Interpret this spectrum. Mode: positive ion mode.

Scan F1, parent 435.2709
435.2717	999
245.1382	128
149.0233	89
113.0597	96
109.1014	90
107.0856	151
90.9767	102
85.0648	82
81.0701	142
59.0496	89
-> Best ion formula, uncertain: C20H39N2O8+. Another ion of the same compound would help confirm this. Estimated probability 0.53. RT 3.5 min.
Fragment ions: 59.0496 C3H7O+; 81.0701 C6H9+; 85.0648 C5H9O+; 107.0856 C8H11+; 109.1014 C8H13+; 113.0597 C6H9O2+; 149.0233 C8H5O3+; 245.1382 C12H21O5+; 435.2717 precursor

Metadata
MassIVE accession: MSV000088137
